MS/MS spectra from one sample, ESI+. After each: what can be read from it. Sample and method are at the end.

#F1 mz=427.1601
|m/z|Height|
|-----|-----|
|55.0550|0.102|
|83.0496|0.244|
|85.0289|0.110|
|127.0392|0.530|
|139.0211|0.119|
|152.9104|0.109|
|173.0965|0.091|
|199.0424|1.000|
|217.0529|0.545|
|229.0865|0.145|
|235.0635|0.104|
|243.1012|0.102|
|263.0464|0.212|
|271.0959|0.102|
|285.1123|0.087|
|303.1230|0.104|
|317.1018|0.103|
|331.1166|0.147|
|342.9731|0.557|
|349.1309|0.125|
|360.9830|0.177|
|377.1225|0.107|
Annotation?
The ion is C20H27O10+. A better scan would help confirm this. Much of the strong signal is not assigned to this ion. tR 334 s.

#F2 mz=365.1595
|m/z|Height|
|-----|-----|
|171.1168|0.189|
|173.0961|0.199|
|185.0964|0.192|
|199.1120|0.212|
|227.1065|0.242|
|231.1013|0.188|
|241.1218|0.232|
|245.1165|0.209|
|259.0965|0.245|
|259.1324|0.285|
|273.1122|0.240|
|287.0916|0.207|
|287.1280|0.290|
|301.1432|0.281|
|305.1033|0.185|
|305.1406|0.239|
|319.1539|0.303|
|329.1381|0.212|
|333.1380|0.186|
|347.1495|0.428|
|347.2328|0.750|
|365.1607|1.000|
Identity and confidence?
Ion C19H25O7+, likely [M+H]+ of C19H24O7; structure open. Confidence 0.88. tR 335 s.
Peak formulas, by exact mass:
  365.1607 = C19H25O7+ precursor
  347.1495 = C19H23O6+ (loss of H2O)
  319.1539 = C18H23O5+ (loss of CH2O2)
  305.1033 = C16H17O6+ (loss of C3H8O)
  287.1280 = C17H19O4+ (loss of C2H6O3)
  287.0916 = C16H15O5+ (loss of C3H10O2)
  273.1122 = C16H17O4+ (loss of C3H8O3)
  259.0965 = C15H15O4+ (loss of C4H10O3)
  231.1013 = C14H15O3+ (loss of C5H10O4)
  227.1065 = C15H15O2+ (loss of C4H10O5)
  199.1120 = C14H15O+ (loss of C5H10O6)
  185.0964 = C13H13O+ (loss of C6H12O6)
  173.0961 = C12H13O+ (loss of C7H12O6)
  171.1168 = C13H15+ (loss of C6H10O7)

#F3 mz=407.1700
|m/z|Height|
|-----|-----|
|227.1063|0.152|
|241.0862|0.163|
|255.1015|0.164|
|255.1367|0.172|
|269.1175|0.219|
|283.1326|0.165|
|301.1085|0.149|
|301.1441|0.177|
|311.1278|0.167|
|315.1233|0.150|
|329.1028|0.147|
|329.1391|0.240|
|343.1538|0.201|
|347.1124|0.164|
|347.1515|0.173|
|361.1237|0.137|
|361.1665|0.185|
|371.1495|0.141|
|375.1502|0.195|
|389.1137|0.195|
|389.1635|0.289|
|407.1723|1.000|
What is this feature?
Ion C21H27O8+, likely [M+H]+ of C21H26O8; structure open. Confidence 0.84. tR 337 s.
Peak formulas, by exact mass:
  407.1723 = C21H27O8+ precursor
  371.1495 = C21H23O6+ (loss of 2 H2O)
  361.1665 = C20H25O6+ (loss of CH2O2)
  329.1391 = C19H21O5+ (loss of C2H6O3)
  329.1028 = C18H17O6+ (loss of C3H10O2)
  315.1233 = C18H19O5+ (loss of C3H8O3)
  311.1278 = C19H19O4+ (loss of C2H8O4)
  301.1441 = C18H21O4+ (loss of C3H6O4)
  301.1085 = C17H17O5+ (loss of C4H10O3)
  269.1175 = C17H17O3+ (loss of C4H10O5)
  255.1015 = C16H15O3+ (loss of C5H12O5)
  241.0862 = C15H13O3+ (loss of C6H14O5)

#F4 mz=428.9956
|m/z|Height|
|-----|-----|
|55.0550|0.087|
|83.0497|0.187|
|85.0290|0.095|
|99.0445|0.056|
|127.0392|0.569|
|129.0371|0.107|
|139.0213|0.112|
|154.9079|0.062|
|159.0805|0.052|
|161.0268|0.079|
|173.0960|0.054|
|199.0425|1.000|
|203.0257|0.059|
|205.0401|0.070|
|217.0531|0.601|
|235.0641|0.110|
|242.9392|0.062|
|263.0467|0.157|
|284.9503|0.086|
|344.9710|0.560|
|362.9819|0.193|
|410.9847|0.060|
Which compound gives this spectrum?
Fragments with one fitting formula: 159.0805 C11H11O+, 127.0392 C6H7O3+, 99.0445 C5H7O2+, 85.0290 C4H5O2+, 83.0497 C5H7O+. No formula scored well. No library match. tR 336 s.

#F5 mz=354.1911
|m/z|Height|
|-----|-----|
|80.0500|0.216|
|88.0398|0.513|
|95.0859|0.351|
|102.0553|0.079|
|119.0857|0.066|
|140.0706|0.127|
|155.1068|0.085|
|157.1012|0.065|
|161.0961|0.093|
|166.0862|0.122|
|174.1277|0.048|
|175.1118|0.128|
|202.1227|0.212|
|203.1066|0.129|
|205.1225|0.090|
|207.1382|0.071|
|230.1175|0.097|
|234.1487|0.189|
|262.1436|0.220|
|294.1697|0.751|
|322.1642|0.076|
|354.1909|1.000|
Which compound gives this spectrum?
Ion C18H28NO6+, likely [M+H]+ of C18H27NO6; structure open. Confidence 0.97. tR 341 s.
Candidates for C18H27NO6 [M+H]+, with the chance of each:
  COC(=O)CC1C(C(C)=CC=CC(C)C(=O)OC)CNC1C(=O)OC (in silico) 14%
  something else 86%
Peak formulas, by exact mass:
  354.1909 = C18H28NO6+ precursor
  262.1436 = C15H20NO3+ (loss of C3H8O3)
  234.1487 = C14H20NO2+ (loss of C4H8O4)
  207.1382 = C13H19O2+ (loss of C5H9NO4)
  205.1225 = C13H17O2+ (loss of C5H11NO4)
  203.1066 = C13H15O2+ (loss of C5H13NO4)
  202.1227 = C13H16NO+ (loss of C5H12O5)
  175.1118 = C12H15O+ (loss of C6H13NO5)
  174.1277 = C12H16N+ (loss of C6H12O6)
  166.0862 = C9H12NO2+ (loss of C9H16O4)
  161.0961 = C11H13O+ (loss of C7H15NO5)
  157.1012 = C12H13+ (loss of C6H15NO6)
  155.1068 = C9H15O2+ (loss of C9H13NO4)
  140.0706 = C7H10NO2+
  119.0857 = C9H11+
  102.0553 = C4H8NO2+
  95.0859 = C7H11+
  88.0398 = C3H6NO2+
  80.0500 = C5H6N+

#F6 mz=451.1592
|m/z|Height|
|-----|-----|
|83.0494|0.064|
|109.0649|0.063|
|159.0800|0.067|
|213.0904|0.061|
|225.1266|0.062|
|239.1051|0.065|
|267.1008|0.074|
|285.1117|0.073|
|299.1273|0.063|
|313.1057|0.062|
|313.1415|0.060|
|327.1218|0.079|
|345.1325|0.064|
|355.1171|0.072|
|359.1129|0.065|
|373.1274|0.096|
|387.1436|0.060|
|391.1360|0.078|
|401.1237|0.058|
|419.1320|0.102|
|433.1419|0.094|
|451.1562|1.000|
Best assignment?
Likely metal adduct ion. Confidence 0.66. tR 338 s.

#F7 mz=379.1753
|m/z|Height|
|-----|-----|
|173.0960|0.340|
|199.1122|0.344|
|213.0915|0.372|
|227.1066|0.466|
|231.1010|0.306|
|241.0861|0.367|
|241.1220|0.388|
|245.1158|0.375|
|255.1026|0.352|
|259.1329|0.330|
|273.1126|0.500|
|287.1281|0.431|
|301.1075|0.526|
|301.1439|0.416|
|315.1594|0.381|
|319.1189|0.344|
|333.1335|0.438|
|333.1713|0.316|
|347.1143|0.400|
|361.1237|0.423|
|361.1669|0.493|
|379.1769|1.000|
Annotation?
Ion C20H27O7+, likely [M+H]+ of C20H26O7; structure open. Confidence 0.87. tR 338 s.
Peak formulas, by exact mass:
  379.1769 = C20H27O7+ precursor
  333.1713 = C19H25O5+ (loss of CH2O2)
  333.1335 = C18H21O6+ (loss of C2H6O)
  319.1189 = C17H19O6+ (loss of C3H8O)
  315.1594 = C19H23O4+ (loss of CH2O2 + H2O)
  301.1439 = C18H21O4+ (loss of C2H6O3)
  301.1075 = C17H17O5+ (loss of C3H10O2)
  287.1281 = C17H19O4+ (loss of C3H8O3)
  273.1126 = C16H17O4+ (loss of C4H10O3)
  259.1329 = C16H19O3+ (loss of C4H8O4)
  241.1220 = C16H17O2+ (loss of C4H10O5)
  227.1066 = C15H15O2+ (loss of C5H12O5)
  213.0915 = C14H13O2+ (loss of C6H14O5)
  199.1122 = C14H15O+ (loss of C6H12O6)
  173.0960 = C12H13O+

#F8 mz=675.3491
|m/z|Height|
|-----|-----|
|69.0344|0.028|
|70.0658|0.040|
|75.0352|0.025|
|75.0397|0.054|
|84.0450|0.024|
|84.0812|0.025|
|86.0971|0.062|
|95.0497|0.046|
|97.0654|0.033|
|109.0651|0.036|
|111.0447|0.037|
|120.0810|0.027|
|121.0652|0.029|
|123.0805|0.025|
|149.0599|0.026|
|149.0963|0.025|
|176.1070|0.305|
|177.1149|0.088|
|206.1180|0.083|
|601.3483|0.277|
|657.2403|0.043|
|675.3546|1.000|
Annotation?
Fragments with one fitting formula: 149.0963 C10H13O+, 123.0805 C8H11O+, 121.0652 C8H9O+, 120.0810 C8H10N+, 111.0447 C6H7O2+, 109.0651 C7H9O+, 97.0654 C6H9O+, 95.0497 C6H7O+, 86.0971 C5H12N+, 84.0812 C5H10N+, 84.0450 C4H6NO+, 70.0658 C4H8N+. Often a marker: 86.0971 (leucine or isoleucine immonium); isomers are possible. Ranked ion formulas (unconfirmed): C35H51N2O11+ (score 0.27, explains 83%). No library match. tR 342 s.

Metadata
Source given for the study: dissolved organic matter
Acquired on: Q Exactive Plus
Preparation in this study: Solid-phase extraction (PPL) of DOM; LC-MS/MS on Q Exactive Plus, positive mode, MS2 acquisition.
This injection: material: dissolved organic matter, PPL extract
Dataset: NIOZ data for DOM interlaboratory study
Tags: NIOZ DOM interlaboratory study data
MassIVE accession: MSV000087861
